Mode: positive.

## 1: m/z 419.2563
  43.054; I=4 C3H7+
  55.054; I=5 C4H7+
  57.034; I=9 C3H5O+
  57.071; I=13 C4H9+
  67.054; I=5 C5H7+
  69.070; I=20 C5H9+
  71.086; I=5 C5H11+
  81.070; I=17 C6H9+
  83.085; I=11 C6H11+
  85.064; I=4 C5H9O+
  93.069; I=9 C7H9+
  95.086; I=25 C7H11+
  97.100; I=10 C7H13+
  98.984; I=33 H4O4P+
  107.086; I=4 C8H11+
  109.101; I=9 C8H13+
  111.080; I=4 C7H11O+
  111.117; I=4 C8H15+
  113.095; I=5 C7H13O+
  121.101; I=18 C9H13+
  123.116; I=6 C9H15+
  135.117; I=9 C10H15+
  149.131; I=9 C11H17+
  155.010; I=100 C3H8O5P+
  247.240; I=11 C18H31+
  265.252; I=13 C18H33O+
  383.293; I=9
  401.339; I=6
Assignment: The ion is C21H40O6P+. Likely class: Glycerophospholipids.

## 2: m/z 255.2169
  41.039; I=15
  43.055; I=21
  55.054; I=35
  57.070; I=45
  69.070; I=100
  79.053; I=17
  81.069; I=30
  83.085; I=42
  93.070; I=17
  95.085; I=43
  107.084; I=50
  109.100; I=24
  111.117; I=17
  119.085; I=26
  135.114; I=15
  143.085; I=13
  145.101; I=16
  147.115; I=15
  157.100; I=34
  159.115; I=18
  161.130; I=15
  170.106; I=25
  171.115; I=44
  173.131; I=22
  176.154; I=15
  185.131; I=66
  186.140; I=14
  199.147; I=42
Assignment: By mass alone: 55.054 C4H7+, 43.055 C3H7+, 41.039 C3H5+.

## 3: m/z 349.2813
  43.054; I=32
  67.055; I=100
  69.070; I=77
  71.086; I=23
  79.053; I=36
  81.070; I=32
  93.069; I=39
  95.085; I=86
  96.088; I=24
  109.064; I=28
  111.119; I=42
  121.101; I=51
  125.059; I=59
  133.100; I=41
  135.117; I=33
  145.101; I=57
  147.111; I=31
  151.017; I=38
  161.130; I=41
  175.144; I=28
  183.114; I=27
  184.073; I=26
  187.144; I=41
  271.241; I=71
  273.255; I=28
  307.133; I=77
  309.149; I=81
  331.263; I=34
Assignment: By mass alone: 147.111 C6H15N2O2+, 145.101 C11H13+, 135.117 C10H15+, 133.100 C10H13+, 121.101 C9H13+, 93.069 C7H9+, 81.070 C6H9+, 71.086 C5H11+, 69.070 C5H9+, 67.055 C5H7+, 43.054 C3H7+.

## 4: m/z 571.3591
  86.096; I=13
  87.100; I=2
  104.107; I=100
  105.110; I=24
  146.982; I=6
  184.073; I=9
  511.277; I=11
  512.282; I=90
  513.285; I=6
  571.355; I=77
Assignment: By mass alone: 104.107 C5H14NO+, 86.096 C5H12N+. Often a marker: 104.107 (choline); isomers are possible.

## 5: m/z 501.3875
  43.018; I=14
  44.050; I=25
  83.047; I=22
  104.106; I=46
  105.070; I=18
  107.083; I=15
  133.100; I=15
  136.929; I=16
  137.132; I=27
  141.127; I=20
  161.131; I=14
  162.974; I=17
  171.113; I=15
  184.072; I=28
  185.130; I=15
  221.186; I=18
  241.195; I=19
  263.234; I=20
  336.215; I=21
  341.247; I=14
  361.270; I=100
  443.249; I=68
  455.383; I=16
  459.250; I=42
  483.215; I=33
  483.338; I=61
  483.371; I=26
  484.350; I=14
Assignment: Neutral losses: CH2O2 to 455.383. By mass alone: 105.070 C8H9+, 104.106 C5H14NO+, 44.050 C2H6N+, 43.018 C2H3O+. Often a marker: 104.106 (choline); isomers are possible.

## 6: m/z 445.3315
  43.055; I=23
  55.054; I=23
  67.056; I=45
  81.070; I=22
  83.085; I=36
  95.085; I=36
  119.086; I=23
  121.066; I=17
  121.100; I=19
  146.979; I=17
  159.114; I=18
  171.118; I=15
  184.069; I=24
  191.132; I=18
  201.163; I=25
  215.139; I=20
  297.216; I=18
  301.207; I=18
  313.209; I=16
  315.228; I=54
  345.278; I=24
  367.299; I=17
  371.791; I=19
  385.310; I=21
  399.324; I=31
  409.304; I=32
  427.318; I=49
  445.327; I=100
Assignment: C28H45O4+; most likely C28H44O4 as [M+H]+. No structure assigned.

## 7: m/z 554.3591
  46.066; I=5 C2H8N+
  67.053; I=3
  86.096; I=20 C5H12N+
  104.107; I=99 C5H14NO+
  105.111; I=6
  125.094; I=2
  146.979; I=5
  223.167; I=2
  238.055; I=2
  279.227; I=3
  360.291; I=2
  457.206; I=2
  495.283; I=100 C25H45NaO6P+ (C3H9N lost)
  496.286; I=9
  519.399; I=4
  536.329; I=2
  554.357; I=70 C28H54NNaO6P+ precursor
Assignment: C28H54NNaO6P+; most likely C28H54NO6P as [M+Na]+. No structure assigned. Likely class: Glycerophospholipids.

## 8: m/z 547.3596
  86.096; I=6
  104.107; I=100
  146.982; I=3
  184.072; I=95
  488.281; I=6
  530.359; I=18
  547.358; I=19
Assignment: By mass alone: 104.107 C5H14NO+, 86.096 C5H12N+. Often a marker: 104.107 (choline); isomers are possible.

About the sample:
Source: Homo sapiens
Instrument: 6545 Q-TOF LC/MS
Study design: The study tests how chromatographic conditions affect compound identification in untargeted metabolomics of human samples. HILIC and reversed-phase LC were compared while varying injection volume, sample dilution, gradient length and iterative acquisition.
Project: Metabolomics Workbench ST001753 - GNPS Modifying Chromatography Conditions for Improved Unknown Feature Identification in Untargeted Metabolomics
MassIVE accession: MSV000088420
